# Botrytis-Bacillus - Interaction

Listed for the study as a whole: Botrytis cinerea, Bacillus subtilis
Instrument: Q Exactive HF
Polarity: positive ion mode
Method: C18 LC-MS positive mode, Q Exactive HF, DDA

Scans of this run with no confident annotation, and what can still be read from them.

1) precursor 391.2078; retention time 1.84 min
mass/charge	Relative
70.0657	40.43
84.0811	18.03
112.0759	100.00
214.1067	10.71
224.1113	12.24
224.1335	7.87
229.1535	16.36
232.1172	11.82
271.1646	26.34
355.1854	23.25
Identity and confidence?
Small ions: 112.0759 C6H10NO+, 84.0811 C5H10N+, 70.0657 C4H8N+.

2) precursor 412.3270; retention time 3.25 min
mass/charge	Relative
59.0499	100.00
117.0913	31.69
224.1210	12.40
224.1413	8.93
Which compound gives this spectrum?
Likely formula C20H42O7 ([M+NH4]+, ion C20H46NO7+). This scan alone may not settle the call.
Annotated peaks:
  59.0499 = C3H7O+
  117.0913 = C6H13O2+
Chance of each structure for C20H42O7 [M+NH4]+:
  CCOC(C)COC(C)COC(C)COC(C)COC(C)COC(C)CO 0.22
  CCOCC(C)OCC(C)OCC(C)OCC(C)OCC(C)OCC(C)O 0.18
  something else 0.60

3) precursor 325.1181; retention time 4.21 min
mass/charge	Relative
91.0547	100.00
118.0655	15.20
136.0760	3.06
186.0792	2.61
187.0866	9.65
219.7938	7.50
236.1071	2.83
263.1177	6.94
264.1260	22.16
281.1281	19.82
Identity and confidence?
Best ion formula, uncertain: C18H17N2O4+.
Annotated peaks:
  91.0547 = C7H7+
  118.0655 = C8H8N+
  187.0866 = C11H11N2O+
  263.1177 = C17H15N2O+
  264.1260 = C17H16N2O+•

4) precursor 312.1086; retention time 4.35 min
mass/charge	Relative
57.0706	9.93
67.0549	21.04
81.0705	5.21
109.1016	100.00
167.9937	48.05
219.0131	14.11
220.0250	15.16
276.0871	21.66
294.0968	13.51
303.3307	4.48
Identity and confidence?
Likely formula C15H21NO2S2 ([M+H]+, ion C15H22NO2S2+).
Annotated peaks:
  57.0706 = C4H9+
  67.0549 = C5H7+
  81.0705 = C6H9+
  109.1016 = C8H13+
  167.9937 = C7H6NS2+
Chance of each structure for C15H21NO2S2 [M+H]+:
  CC(C)(O)CCC(C)(O)CSc1nc2ccccc2s1 (in silico) 0.12
  something else 0.88

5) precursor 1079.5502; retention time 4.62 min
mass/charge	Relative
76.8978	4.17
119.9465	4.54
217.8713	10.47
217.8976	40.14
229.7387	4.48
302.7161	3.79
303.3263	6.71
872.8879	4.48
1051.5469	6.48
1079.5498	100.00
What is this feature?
The ion is C49H76N12NaO14+. This ion alone may not settle the call.

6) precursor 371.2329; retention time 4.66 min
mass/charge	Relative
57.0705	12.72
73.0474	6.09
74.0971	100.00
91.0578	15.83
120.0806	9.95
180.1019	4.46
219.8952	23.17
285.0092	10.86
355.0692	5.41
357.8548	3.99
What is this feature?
Best ion formula, uncertain: C22H31N2O3+.
Annotated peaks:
  57.0705 = C4H9+
  74.0971 = C4H12N+
  120.0806 = C8H10N+
  180.1019 = C10H14NO2+

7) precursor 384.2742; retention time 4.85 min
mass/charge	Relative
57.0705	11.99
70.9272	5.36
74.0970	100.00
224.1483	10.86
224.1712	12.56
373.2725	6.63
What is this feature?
Best ion formula, uncertain: C21H38NO5+.
Annotated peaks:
  57.0705 = C4H9+
  74.0970 = C4H12N+

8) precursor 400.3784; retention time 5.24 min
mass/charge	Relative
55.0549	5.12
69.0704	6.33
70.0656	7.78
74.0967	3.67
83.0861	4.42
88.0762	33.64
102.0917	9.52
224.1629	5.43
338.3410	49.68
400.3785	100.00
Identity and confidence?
Likely formula C24H49NO3 ([M+H]+, ion C24H50NO3+).
Annotated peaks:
  55.0549 = C4H7+
  69.0704 = C5H9+
  70.0656 = C4H8N+
  74.0967 = C4H12N+
  83.0861 = C6H11+
  88.0762 = C4H10NO+
  102.0917 = C5H12NO+
  400.3785 = C24H50NO3+ precursor
Chance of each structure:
  CCCCCCCCC=CCCCCCCCCN(CCO)CCOCCO as [M+H]+ 0.34
  tris(2-hydroxyethyl)-[(Z)-octadec-9-enyl]azanium, CCCCCCCCC=CCCCCCCCC[N+](CCO)(CCO)CCO as [M]+ 0.04
  something else 0.62

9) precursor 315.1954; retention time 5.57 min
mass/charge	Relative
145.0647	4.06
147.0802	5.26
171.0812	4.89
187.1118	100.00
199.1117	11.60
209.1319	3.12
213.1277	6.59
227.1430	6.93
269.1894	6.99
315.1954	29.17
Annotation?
Tentatively CC(C)c1ccc2c(c1)C(=O)CC1C(C)(C(=O)O)CCCC21C (C20H26O3, [M+H]+).
Annotated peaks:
  145.0647 = C10H9O+
  147.0802 = C10H11O+
  171.0812 = C12H11O+
  187.1118 = C13H15O+
  199.1117 = C14H15O+
  213.1277 = C15H17O+
  227.1430 = C16H19O+
  315.1954 = C20H27O3+ precursor
Chance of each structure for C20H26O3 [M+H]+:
  CC(C)c1ccc2c(c1)C(=O)CC1C(C)(C(=O)O)CCCC21C 0.68
  CC(C)c1ccc2c(c1)C(=O)CC1C(C)(C)CCCC21C(=O)O 0.06
  CC(C)c1ccc2c(c1)C(=O)CC1C(C)(OC=O)CCCC21C 0.05
  CC(C)c1ccc2c(c1)CC(=O)C1C(C)(C(=O)O)CCCC21C 0.04
  CC(C)c1ccc2c(c1)C(=O)CC1(C)C(C(=O)O)CCCC21C 0.04
  something else 0.13

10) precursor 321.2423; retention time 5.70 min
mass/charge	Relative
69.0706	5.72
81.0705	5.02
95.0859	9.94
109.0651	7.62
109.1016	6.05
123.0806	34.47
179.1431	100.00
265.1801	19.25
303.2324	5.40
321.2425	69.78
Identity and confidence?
Tentatively the lipid FA 20:4;O (C20H32O3, [M+H]+).
Annotated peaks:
  69.0706 = C5H9+
  81.0705 = C6H9+
  95.0859 = C7H11+
  109.0651 = C7H9O+
  109.1016 = C8H13+
  123.0806 = C8H11O+
  179.1431 = C12H19O+
  265.1801 = C16H25O3+
  303.2324 = C20H31O2+
  321.2425 = C20H33O3+ precursor

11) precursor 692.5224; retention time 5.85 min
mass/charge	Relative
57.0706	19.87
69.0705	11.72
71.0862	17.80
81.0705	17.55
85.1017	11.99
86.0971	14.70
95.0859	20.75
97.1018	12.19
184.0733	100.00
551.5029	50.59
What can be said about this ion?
The ion is C37H75NO8P+. This scan alone may not settle the call.
Annotated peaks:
  57.0706 = C4H9+
  69.0705 = C5H9+
  71.0862 = C5H11+
  81.0705 = C6H9+
  85.1017 = C6H13+
  86.0971 = C5H12N+
  95.0859 = C7H11+
  97.1018 = C7H13+
  184.0733 = C5H15NO4P+

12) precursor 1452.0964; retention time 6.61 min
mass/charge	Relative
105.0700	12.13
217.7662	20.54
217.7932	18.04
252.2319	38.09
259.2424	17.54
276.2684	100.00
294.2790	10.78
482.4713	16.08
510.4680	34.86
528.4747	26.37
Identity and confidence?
Small ions: 105.0700 C8H9+.

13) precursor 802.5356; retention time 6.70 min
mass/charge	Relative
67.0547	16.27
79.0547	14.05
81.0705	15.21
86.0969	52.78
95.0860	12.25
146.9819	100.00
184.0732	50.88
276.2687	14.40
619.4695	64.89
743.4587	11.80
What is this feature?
Probably PC 36:5, C44H78NO8P, as [M+Na]+.
Annotated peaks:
  67.0547 = C5H7+
  79.0547 = C6H7+
  81.0705 = C6H9+
  86.0969 = C5H12N+
  95.0860 = C7H11+
  146.9819 = C2H5NaO4P+
  276.2687 = C19H34N+
  619.4695 = C32H69NaO7P+

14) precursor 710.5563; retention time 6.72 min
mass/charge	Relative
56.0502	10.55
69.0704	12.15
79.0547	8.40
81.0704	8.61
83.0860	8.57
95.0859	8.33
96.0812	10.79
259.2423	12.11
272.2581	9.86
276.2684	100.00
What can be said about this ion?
The ion is C41H76NO8+.

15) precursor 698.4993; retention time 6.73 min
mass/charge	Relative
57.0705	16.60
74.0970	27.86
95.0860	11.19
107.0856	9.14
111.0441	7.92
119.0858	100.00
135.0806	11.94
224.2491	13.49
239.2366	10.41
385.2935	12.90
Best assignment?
Small ions: 135.0806 C9H11O+, 119.0858 C9H11+, 111.0441 C6H7O2+, 107.0856 C8H11+, 95.0860 C7H11+, 74.0970 C4H12N+, 57.0705 C4H9+.

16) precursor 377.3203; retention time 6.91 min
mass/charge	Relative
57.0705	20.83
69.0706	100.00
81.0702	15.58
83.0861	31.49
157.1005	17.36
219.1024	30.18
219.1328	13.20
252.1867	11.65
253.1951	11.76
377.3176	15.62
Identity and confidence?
Likely formula C28H44O2 ([M+H-2H2O]+, ion C28H41+).
Annotated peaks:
  57.0705 = C4H9+
  69.0706 = C5H9+
  81.0702 = C6H9+
  83.0861 = C6H11+
  253.1951 = C19H25+
  377.3176 = C28H41+ precursor
Chance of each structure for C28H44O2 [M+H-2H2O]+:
  5,6-Epoxyergosterol, CC(C)C(C)C=CC(C)C1CCC2C3=CC4OC45CC(O)CCC5(C)C3CCC21C 0.19
  CC(C)C(C)C=CC(C)C1CCC2C3=CCC4(O)CC(O)CCC4(C)C3=CCC21C (in silico) 0.04
  CC(C)C(C)C=CC(C)C1CCC2C3=CC(O)C4=CC(O)CCC4(C)C3CCC21C (in silico) 0.04
  something else 0.73

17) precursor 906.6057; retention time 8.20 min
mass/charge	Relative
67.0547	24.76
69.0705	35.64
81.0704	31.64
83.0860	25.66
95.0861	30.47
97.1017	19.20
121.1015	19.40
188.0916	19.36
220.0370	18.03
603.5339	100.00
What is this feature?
The ion is C47H89NO13P+.
Annotated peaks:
  67.0547 = C5H7+
  69.0705 = C5H9+
  81.0704 = C6H9+
  83.0860 = C6H11+
  95.0861 = C7H11+
  97.1017 = C7H13+
  121.1015 = C9H13+
  188.0916 = C8H14NO4+
  220.0370 = C7H11NO5P+
